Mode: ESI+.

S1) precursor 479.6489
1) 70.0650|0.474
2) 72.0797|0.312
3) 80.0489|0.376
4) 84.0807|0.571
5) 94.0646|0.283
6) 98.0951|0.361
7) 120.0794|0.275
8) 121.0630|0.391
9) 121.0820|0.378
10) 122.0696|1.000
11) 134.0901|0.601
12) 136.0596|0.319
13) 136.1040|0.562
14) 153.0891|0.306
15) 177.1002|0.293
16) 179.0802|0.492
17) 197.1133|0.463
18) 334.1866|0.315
Small ions: 84.0807 C5H10N+, 70.0650 C4H8N+. Possible markers: 84.0807 (lysine or pipecolate immonium), 70.0650 (proline immonium). Retention time: 1.3 min.

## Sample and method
Study organism: Water
Study design: Inter-laboratory trial for non-target analysis of passive sampler extracts from a drinking water treatment plant. Extracts from source river water and treated drinking water (2 or 4 day exposure), a procedural blank and internal standards were analysed by many laboratories with a pre-defined and an in-house LC-HRMS method.
Preparation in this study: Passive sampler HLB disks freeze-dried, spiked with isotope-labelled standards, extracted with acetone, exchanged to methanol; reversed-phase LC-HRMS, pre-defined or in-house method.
Material: river water passive sampler extract
Method: in-house method, reversed-phase LC-HRMS
Tags: Network
